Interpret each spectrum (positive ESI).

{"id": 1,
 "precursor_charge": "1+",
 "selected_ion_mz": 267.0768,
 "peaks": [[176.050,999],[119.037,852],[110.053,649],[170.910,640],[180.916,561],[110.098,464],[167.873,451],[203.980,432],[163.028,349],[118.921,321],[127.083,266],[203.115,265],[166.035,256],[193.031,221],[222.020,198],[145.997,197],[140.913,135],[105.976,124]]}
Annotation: Ion formula C10H16N2NaO3S+; adduct and structure open. This ion alone may not settle the call. tR 149 s.

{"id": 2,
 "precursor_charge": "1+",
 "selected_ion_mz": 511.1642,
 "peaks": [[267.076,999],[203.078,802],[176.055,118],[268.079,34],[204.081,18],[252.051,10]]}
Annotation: Ion formula probably C20H32N4NaO6S2+. Class: Carboxylic acids and derivatives. tR 159 s.
Annotated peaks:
- 203.078 C9H12N2NaO2+

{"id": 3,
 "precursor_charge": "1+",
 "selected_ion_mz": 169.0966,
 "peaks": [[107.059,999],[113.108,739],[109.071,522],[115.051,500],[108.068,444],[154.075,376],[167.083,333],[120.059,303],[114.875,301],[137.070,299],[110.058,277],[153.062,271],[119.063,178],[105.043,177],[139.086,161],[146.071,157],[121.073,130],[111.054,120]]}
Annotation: Ion C8H13N2O2+, likely [M+H]+ of C8H12N2O2; structure open. tR 172 s.

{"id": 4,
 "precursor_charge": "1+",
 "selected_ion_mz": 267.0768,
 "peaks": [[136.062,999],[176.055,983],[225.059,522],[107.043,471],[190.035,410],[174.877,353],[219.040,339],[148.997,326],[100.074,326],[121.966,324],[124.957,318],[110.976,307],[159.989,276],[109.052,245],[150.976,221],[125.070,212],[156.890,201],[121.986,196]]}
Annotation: Ion C10H16N2NaO3S+, likely [M+Na]+ of C10H16N2O3S; structure open. This ion alone may not settle the call. tR 178 s.
Annotated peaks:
- 176.055 C7H9N2NaO2+•
- 136.062 C7H8N2O+•
- 125.070 C6H9N2O+
- 121.966 C3HNNaOS+
- 110.976 C4HNOS+•
- 109.052 C6H7NO+•
- 107.043 C2H7N2O3+

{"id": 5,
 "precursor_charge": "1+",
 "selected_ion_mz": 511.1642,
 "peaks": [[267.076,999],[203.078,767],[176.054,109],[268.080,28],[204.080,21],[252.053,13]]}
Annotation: Ion formula probably C20H32N4NaO6S2+. Class: Carboxylic acids and derivatives. tR 184 s.
Annotated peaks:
- 203.078 C9H12N2NaO2+

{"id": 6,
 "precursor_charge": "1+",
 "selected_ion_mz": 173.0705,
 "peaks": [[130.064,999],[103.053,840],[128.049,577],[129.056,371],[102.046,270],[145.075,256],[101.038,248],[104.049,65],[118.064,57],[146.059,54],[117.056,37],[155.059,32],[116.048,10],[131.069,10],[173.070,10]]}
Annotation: Tentatively quinoline-4-carboxamide, NC(=O)c1ccnc2ccccc12 (C10H8N2O, [M+H]+). Class: Quinolines and derivatives. tR 202 s.
Structure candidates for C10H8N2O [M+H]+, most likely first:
- quinoline-4-carboxamide, NC(=O)c1ccnc2ccccc12 (53%)
- something else (47%)
Annotated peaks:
- 173.070 C10H9N2O+ (precursor)
- 146.059 C9H8NO+
- 145.075 C9H9N2+
- 130.064 C9H8N+
- 129.056 C9H7N+•
- 128.049 C9H6N+
- 118.064 C8H8N+
- 103.053 C8H7+
- 102.046 C8H6+•
- 101.038 C8H5+

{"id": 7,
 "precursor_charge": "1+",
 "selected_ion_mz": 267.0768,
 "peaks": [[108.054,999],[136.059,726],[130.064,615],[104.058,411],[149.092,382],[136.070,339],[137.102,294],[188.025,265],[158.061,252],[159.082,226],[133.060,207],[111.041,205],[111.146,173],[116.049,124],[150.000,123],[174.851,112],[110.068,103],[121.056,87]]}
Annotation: Fragments with one fitting formula: 116.049 C8H6N+. tR 205 s.

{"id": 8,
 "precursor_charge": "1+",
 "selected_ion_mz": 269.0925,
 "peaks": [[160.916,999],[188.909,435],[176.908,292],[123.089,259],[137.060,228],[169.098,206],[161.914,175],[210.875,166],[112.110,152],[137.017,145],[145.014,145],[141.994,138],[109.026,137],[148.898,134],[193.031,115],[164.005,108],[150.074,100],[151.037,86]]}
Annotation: Ion formula C10H18N2NaO3S+; adduct and structure open. This ion alone may not settle the call. Some main peaks are unassigned, so the spectrum may be mixed. tR 225 s.

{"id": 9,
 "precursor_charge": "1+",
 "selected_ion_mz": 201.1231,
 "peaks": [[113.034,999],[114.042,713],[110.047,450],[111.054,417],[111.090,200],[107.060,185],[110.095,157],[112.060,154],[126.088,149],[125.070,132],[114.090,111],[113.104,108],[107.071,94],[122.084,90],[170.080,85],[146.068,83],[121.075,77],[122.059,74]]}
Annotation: Ion C9H17N2O3+, likely [M+H]+ of C9H16N2O3; structure open. tR 243 s.
Annotated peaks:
- 170.080 C8H12NO3+
- 125.070 C6H9N2O+
- 122.059 C7H8NO+
- 121.075 C7H9N2+
- 114.090 C6H12NO+
- 113.034 C4H5N2O2+
- 111.090 C6H11N2+
- 111.054 C5H7N2O+
- 110.095 C7H12N+
- 110.047 C5H6N2O+•
- 107.071 C4H11O3+
- 107.060 C6H7N2+

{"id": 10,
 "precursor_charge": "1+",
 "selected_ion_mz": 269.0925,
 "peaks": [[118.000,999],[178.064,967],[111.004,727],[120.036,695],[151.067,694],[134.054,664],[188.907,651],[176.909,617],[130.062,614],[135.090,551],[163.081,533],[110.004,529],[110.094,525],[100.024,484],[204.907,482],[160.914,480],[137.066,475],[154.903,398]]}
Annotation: Ion formula C10H18N2NaO3S+; adduct and structure open. This ion alone may not settle the call. tR 248 s.

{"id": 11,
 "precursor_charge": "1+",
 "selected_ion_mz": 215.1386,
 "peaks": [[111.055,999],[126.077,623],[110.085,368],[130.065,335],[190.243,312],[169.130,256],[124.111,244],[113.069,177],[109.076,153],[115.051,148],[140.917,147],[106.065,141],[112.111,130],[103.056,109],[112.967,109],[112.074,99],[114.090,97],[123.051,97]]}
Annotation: Ion C10H19N2O3+, likely [M+H]+ of C10H18N2O3; structure open. tR 253 s.
Annotated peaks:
- 130.065 C9H8N+
- 124.111 C8H14N+
- 114.090 C6H12NO+
- 112.111 C7H14N+
- 112.074 C6H10NO+
- 111.055 C5H7N2O+
- 109.076 C6H9N2+
- 106.065 C7H8N+

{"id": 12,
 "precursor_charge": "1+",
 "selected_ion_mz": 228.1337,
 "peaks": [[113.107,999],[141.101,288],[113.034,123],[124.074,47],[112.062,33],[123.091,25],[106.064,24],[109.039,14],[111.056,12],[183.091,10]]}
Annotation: Ion C10H18N3O3+, likely [M+H]+ of C10H17N3O3; structure open. Class: Carboxylic acids and derivatives. tR 281 s.
Structure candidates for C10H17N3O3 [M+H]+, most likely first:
- CC(C)CC1NC(=O)C(CC(N)=O)NC1=O (10%)
- Cordycedipeptide A, CCC(C)C1NC(=O)C(CC(N)=O)NC1=O (8%)
- something else (82%)
Annotated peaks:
- 141.101 C7H13N2O+
- 124.074 C7H10NO+
- 113.107 C6H13N2+
- 113.034 C4H5N2O2+

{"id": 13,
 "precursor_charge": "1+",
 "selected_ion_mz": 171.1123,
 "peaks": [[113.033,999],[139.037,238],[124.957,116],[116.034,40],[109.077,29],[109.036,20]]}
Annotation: Ion C8H15N2O2+, likely [M+H]+ of C8H14N2O2; structure open. A better scan would help confirm this. tR 297 s.
Annotated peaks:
- 113.033 C4H5N2O2+

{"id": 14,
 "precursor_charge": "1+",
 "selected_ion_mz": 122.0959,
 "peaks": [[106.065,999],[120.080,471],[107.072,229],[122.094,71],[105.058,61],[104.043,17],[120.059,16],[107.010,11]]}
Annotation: [M+H]+ of C8H11N; a weak lead is N,N-Dimethylaniline, CN(C)c1ccccc1 or something close to it. Class: Pyridines and derivatives. tR 298 s.
Structure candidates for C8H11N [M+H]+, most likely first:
- N,N-Dimethylaniline, CN(C)c1ccccc1 (14%)
- 2,4,6-Trimethylpyridine, Cc1cc(C)nc(C)c1 (5%)
- something else (81%)
Annotated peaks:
- 107.072 C7H9N+•
- 106.065 C7H8N+

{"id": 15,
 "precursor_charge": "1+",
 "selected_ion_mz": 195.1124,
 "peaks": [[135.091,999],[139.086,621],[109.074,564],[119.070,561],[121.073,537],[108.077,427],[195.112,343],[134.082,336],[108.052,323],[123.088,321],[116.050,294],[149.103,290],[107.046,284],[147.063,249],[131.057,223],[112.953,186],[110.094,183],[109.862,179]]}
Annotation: Ion C10H15N2O2+, likely [M+H]+ of C10H14N2O2; structure open. Some main peaks are unassigned, so the spectrum may be mixed. tR 300 s.

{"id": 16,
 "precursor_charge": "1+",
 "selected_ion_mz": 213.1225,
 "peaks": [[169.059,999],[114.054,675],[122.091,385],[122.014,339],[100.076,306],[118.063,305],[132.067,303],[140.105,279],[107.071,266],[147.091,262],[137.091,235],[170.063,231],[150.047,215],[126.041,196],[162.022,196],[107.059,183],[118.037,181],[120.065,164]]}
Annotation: Ion C10H17N2O3+, likely [M+H]+ of C10H16N2O3; structure open. Class: Carboxylic acids and derivatives. A better scan would help confirm this. tR 302 s.
Annotated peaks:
- 169.059 C7H9N2O3+
- 147.091 C9H11N2+
- 140.105 C8H14NO+
- 137.091 C4H13N2O3+
- 132.067 C8H8N2+•
- 126.041 C5H6N2O2+•
- 120.065 C4H10NO3+
- 118.063 C8H8N+
- 114.054 C5H8NO2+
- 107.059 C6H7N2+
- 100.076 C5H10NO+

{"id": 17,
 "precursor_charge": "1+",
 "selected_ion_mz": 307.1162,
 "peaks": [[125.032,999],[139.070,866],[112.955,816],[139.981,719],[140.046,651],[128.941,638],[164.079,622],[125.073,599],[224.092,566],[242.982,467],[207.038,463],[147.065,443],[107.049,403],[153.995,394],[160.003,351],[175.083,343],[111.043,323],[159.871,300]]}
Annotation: Ion formula probably C15H16N4NaO2+. This ion alone may not settle the call. tR 320 s.

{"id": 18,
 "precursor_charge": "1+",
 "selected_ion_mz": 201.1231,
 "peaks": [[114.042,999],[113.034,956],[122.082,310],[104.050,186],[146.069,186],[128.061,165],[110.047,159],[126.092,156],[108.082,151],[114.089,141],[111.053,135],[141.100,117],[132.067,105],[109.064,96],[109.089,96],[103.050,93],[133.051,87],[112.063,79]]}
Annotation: Ion C9H17N2O3+, likely [M+H]+ of C9H16N2O3; structure open. tR 330 s.
Annotated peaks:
- 132.067 C8H8N2+•
- 126.092 C7H12NO+
- 122.082 C7H10N2+•
- 113.034 C4H5N2O2+
- 110.047 C5H6N2O+•
- 109.064 C7H9O+
- 103.050 C3H7N2O2+

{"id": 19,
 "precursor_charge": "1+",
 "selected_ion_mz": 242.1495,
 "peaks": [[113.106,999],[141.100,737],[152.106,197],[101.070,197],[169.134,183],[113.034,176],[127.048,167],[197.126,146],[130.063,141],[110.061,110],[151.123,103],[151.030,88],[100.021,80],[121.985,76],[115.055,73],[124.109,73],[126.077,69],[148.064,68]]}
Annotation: Ranked ion formulas (unconfirmed): C11H20N3O3+, score 0.56. The first would be C11H19N3O3 as [M+H]+. Under C11H20N3O3+: main product ions: 197.126 C10H17N2O2+, 169.134 C9H17N2O+, 152.106 C9H14NO+, 151.123 C9H15N2+, 141.100 C7H13N2O+, 115.055 C9H7+, 113.106 C6H13N2+, 113.034 C4H5N2O2+, 101.070 C4H9N2O+. Mass differences fit CH3NO to 197.126, C5H7NO3 to 113.106. tR 335 s.

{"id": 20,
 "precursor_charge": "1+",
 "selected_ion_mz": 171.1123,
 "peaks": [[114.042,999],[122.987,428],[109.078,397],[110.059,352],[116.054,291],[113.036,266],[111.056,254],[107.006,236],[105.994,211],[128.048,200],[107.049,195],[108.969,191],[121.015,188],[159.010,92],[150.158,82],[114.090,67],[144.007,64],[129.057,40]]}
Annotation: Ion formula C8H15N2O2+; adduct and structure open. tR 339 s.

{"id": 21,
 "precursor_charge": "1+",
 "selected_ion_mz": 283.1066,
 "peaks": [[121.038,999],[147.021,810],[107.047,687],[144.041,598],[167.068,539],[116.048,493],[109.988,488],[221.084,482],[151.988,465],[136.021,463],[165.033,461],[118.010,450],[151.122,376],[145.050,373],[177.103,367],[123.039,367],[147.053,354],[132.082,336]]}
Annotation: [M+Na]+ of C14H16N2O3; probably cyclo(tyrosyl-prolyl), O=C1NC(Cc2ccc(O)cc2)C(=O)N2CCCC12 or a near isomer. This ion alone may not settle the call. tR 354 s.
Annotated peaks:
- 177.103 C10H13N2O+
- 167.068 C9H11O3+
- 147.053 C8H7N2O+
- 145.050 C7H8NNaO+•
- 144.041 C7H7NNaO+
- 121.038 C6H5N2O+
- 116.048 C8H6N+
- 107.047 C5H8NaO+

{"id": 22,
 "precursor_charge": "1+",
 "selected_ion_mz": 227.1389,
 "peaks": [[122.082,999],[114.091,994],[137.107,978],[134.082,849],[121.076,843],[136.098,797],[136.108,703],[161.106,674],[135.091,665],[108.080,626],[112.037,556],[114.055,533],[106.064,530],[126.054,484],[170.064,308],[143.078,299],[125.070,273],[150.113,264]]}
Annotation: Ion formula probably C11H19N2O3+. tR 355 s.
Annotated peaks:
- 161.106 C10H13N2+
- 137.107 C8H13N2+
- 136.098 C8H12N2+•
- 135.091 C8H11N2+
- 134.082 C8H10N2+•
- 126.054 C6H8NO2+
- 125.070 C6H9N2O+
- 121.076 C7H9N2+
- 114.091 C6H12NO+
- 114.055 C5H8NO2+
- 108.080 C7H10N+
- 106.064 C7H8N+

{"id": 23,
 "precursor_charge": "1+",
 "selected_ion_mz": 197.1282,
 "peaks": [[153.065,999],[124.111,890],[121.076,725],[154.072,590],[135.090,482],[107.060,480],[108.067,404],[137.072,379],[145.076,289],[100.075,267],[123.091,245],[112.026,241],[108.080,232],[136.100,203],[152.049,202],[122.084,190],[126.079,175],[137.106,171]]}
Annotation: Ion C10H17N2O2+, likely [M+H]+ of C10H16N2O2; structure open. tR 378 s.
Annotated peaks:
- 154.072 C7H10N2O2+•
- 153.065 C7H9N2O2+
- 145.076 C9H9N2+
- 137.106 C8H13N2+
- 135.090 C8H11N2+
- 124.111 C8H14N+
- 123.091 C7H11N2+
- 121.076 C7H9N2+
- 112.026 C4H4N2O2+•
- 108.080 C7H10N+
- 108.067 C6H8N2+•
- 107.060 C6H7N2+
- 100.075 C5H10NO+

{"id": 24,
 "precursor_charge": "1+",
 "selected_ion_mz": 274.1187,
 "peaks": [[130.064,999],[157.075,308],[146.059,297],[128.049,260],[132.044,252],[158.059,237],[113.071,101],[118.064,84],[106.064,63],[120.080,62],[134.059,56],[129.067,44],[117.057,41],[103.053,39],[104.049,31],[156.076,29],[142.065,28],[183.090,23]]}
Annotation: [M+H]+ of C14H15N3O3; a weak lead is CC1NC(=O)C2CC3(O)c4ccccc4NC3N2C1=O or something close to it. Class: Indoles and derivatives. tR 379 s.
Structure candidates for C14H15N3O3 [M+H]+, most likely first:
- CC1NC(=O)C2CC3(O)c4ccccc4NC3N2C1=O (49%)
- something else (51%)
Annotated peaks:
- 158.059 C10H8NO+
- 157.075 C10H9N2+
- 146.059 C9H8NO+
- 134.059 C8H8NO+
- 132.044 C8H6NO+
- 130.064 C9H8N+
- 128.049 C9H6N+
- 120.080 C8H10N+
- 118.064 C8H8N+
- 113.071 C5H9N2O+
- 106.064 C7H8N+

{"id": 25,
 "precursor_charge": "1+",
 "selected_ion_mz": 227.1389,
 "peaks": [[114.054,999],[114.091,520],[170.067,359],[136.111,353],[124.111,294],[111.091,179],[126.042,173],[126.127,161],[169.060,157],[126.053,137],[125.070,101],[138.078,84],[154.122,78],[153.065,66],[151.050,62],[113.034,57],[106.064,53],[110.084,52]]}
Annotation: [M+H]+ of C11H18N2O3; a weak lead is cyclo(L-Leu-L-4-Hyp), CC(C)CC1NC(=O)C2CC(O)CN2C1=O or something close to it. tR 386 s.
Structure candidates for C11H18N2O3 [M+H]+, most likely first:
- cyclo(L-Leu-L-4-Hyp), CC(C)CC1NC(=O)C2CC(O)CN2C1=O (9%)
- CC(C)CC1NC(=O)C2C(O)CCN2C1=O (5%)
- something else (86%)
Annotated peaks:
- 170.067 C7H10N2O3+•
- 169.060 C7H9N2O3+
- 154.122 C9H16NO+
- 153.065 C7H9N2O2+
- 136.111 C9H14N+
- 126.127 C8H16N+
- 126.042 C5H6N2O2+•
- 125.070 C6H9N2O+
- 124.111 C8H14N+
- 114.091 C6H12NO+
- 114.054 C5H8NO2+
- 113.034 C4H5N2O2+
- 111.091 C6H11N2+
- 106.064 C7H8N+

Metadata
Species named by the depositors: Environmental
Instrument: Agilent 6545 LC/Q-TOF
Study design: Ex vivo communities derived from human microbiome samples were incubated with a range of drugs to study microbial drug metabolism. Runs cover drug incubations in several donor communities and in GAM medium with each drug.
Medium: GAM medium
Treatment: CortisoneAcetate
Title: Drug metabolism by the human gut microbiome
Keywords: Human microbiome, drug metabolism
